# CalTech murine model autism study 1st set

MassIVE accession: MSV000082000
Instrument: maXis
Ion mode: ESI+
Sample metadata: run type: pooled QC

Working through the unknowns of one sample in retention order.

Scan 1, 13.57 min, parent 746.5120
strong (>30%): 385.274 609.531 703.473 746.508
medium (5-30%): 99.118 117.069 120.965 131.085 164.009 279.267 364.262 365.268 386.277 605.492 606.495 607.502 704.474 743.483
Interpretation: Best ion formula, uncertain: C41H74NNaO7P+. A better scan would help confirm this.
Assigned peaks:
m/z 746.508 C41H74NNaO7P+ (precursor)
m/z 606.495 C35H70NNaO3P+
m/z 131.085 C10H11+
m/z 117.069 C9H9+

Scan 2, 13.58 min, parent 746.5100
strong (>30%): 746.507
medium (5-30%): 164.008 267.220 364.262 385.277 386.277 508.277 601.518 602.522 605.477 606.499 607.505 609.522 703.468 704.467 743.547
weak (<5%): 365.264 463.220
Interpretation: Tentatively the lipid PE O-36:5 (C41H74NO7P, [M+Na]+).
Assigned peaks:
m/z 746.507 C41H74NNaO7P+ (precursor)
m/z 704.467 C38H68NNaO7P+ (loss of C3H6)
m/z 703.468 C39H69NaO7P+ (loss of C2H5N)
m/z 609.522 C39H70NaO3+
m/z 508.277 C25H44NNaO6P+
m/z 463.220 C23H37NaO6P+
m/z 386.277 C19H42NNaO3P+
m/z 365.264 C20H38NaO4+
m/z 164.008 C2H8NNaO4P+

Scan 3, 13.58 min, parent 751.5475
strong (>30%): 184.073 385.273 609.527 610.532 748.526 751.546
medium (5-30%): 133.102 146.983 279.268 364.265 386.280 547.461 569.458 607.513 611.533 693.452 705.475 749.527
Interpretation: Best ion formula, uncertain: C43H77NO7P+. Likely class: Glycerophospholipids. The selected precursor is its M+1 isotope peak.

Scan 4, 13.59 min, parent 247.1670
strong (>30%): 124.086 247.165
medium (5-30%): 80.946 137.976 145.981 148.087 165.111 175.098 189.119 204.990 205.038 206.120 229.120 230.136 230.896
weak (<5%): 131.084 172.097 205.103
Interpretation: Best ion formula, uncertain: C12H19N6+. A better scan would help confirm this.
Assigned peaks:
m/z 247.165 C12H19N6+ (precursor)
m/z 175.098 C9H11N4+ (loss of C3H8N2)
m/z 148.087 C8H10N3+ (loss of C4H9N3)
m/z 124.086 C6H10N3+

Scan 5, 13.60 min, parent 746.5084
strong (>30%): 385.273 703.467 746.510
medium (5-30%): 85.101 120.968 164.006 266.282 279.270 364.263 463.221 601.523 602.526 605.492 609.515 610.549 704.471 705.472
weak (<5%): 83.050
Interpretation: Likely formula C41H74NO7P ([M+Na]+, ion C41H74NNaO7P+).
Assigned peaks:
m/z 746.510 C41H74NNaO7P+ (precursor)
m/z 704.471 C39H70NaO7P+•
m/z 703.467 C39H69NaO7P+ (loss of C2H5N)
m/z 601.523 C39H69O4+
m/z 463.221 C23H37NaO6P+
m/z 279.270 C19H35O+
m/z 120.968 C2H2O4P+
m/z 85.101 C6H13+
m/z 83.050 C5H7O+

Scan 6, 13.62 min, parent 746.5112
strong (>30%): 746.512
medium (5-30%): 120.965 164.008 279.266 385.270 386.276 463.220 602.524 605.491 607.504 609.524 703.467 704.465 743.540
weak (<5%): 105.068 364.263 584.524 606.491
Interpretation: Best ion formula, uncertain: C41H74NNaO7P+. Likely class: Glycerophospholipids. A better scan would help confirm this.
Assigned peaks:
m/z 746.512 C41H74NNaO7P+ (precursor)
m/z 704.465 C38H68NNaO7P+ (loss of C3H6)
m/z 703.467 C39H69NaO7P+ (loss of C2H5N)
m/z 606.491 C40H64NO3+
m/z 463.220 C23H37NaO6P+
m/z 386.276 C23H39NaO3+•
m/z 164.008 C2H8NNaO4P+

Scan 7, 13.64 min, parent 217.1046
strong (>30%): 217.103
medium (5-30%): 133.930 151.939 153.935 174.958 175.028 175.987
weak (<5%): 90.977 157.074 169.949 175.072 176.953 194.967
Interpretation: Reads as inorganic or metal-containing ion. A better scan would help confirm this.

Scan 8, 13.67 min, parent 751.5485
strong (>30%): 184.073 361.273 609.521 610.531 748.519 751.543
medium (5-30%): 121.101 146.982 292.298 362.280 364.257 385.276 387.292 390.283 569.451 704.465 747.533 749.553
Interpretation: Best ion formula, uncertain: C43H77NO7P+. The selected precursor is its M+1 isotope peak.

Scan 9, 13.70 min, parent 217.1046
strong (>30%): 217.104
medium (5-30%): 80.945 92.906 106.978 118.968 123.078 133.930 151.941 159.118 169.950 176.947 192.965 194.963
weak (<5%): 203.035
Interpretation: Reads as inorganic or metal-containing ion. A better scan would help confirm this.

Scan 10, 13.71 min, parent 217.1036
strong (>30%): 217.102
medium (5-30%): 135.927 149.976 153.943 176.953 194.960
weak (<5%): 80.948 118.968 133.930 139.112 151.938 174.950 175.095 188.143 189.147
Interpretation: Reads as inorganic or metal-containing ion. A better scan would help confirm this.

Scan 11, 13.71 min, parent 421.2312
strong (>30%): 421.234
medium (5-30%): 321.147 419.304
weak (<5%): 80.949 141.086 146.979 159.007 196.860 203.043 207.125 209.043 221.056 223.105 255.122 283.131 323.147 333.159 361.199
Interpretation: Best ion formula, uncertain: C18H39NaO7P+.

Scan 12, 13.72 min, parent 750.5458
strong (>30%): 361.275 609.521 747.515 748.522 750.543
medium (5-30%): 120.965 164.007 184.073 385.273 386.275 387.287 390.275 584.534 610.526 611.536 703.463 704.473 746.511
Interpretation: Ion formula C43H77NO7P+; adduct and structure open.

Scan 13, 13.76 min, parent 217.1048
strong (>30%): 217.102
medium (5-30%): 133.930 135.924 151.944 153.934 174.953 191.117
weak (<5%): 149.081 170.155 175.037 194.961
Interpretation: Reads as inorganic or metal-containing ion. A better scan would help confirm this.

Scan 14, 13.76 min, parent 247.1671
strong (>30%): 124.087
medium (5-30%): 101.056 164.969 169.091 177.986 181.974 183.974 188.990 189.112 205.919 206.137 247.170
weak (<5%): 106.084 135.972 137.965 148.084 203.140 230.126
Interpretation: Best ion formula, uncertain: C12H19N6+. A better scan would help confirm this.
Assigned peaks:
m/z 189.112 C10H13N4+ (loss of C2H6N2)
m/z 124.087 C6H10N3+

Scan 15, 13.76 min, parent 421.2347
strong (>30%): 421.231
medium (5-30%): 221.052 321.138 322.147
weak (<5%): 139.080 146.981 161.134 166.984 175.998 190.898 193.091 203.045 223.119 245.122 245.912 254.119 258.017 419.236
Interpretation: Best ion formula, uncertain: C18H39NaO7P+.

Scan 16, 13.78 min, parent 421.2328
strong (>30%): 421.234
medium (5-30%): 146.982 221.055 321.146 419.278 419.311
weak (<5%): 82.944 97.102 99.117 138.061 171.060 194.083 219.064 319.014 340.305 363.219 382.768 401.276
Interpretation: Tentatively Tri(butoxyethyl)phosphate, CCCCOCCOP(=O)(OCCOCCCC)OCCOCCCC (C18H39O7P, [M+Na]+).

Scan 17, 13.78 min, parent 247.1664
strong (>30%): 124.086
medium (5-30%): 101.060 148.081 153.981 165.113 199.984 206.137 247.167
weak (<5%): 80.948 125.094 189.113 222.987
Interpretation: Best ion formula, uncertain: C12H19N6+. A better scan would help confirm this.
Assigned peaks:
m/z 247.167 C12H19N6+ (precursor)
m/z 189.113 C10H13N4+ (loss of C2H6N2)
m/z 165.113 C8H13N4+ (loss of C4H6N2)
m/z 124.086 C6H10N3+

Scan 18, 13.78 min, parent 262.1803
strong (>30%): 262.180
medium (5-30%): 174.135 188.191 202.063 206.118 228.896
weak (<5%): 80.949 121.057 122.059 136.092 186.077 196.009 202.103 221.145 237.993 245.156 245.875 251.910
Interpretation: Best ion formula, uncertain: C16H24NO2+.

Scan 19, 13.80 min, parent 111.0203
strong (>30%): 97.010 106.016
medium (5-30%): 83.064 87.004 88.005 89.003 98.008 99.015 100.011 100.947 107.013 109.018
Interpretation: Best ion formula, uncertain: C2H8O3P+. A better scan would help confirm this. Some main peaks are unassigned, so the spectrum may be mixed.

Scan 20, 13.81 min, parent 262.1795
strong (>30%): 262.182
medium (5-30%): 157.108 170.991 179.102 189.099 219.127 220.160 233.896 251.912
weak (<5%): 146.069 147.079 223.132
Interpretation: Best ion formula, uncertain: C16H24NO2+.

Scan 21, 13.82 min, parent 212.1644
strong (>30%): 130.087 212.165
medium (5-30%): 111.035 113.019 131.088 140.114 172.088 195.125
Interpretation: Ion formula C12H22NO2+; adduct and structure open. A better scan would help confirm this.

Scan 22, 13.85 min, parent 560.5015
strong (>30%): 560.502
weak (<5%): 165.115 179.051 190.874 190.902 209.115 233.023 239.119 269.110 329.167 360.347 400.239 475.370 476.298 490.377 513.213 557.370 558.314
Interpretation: Ion formula C34H67NNaO3+; adduct and structure open. This ion alone may not settle the call.

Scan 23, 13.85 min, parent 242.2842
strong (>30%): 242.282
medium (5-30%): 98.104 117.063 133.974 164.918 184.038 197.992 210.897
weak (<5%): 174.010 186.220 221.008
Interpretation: Best ion formula, uncertain: C16H36N+.

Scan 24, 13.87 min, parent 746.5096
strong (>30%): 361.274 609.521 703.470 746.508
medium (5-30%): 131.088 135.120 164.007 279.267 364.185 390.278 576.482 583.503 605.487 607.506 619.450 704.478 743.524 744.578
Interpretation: Tentatively the lipid PE O-36:5 (C41H74NO7P, [M+Na]+).
Assigned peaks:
m/z 746.508 C41H74NNaO7P+ (precursor)
m/z 704.478 C39H70NaO7P+•
m/z 703.470 C39H69NaO7P+ (loss of C2H5N)
m/z 609.521 C39H70NaO3+
m/z 605.487 C39H66NaO3+
m/z 164.007 C2H8NNaO4P+

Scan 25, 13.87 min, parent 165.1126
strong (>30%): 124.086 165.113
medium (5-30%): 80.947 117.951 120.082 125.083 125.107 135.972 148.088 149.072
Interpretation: Best ion formula, uncertain: C8H13N4+.
Assigned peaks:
m/z 165.113 C8H13N4+ (precursor)
m/z 125.107 C7H13N2+ (loss of CN2)
m/z 125.083 C5H9N4+ (loss of C3H4)
m/z 124.086 C6H10N3+ (loss of C2H3N)
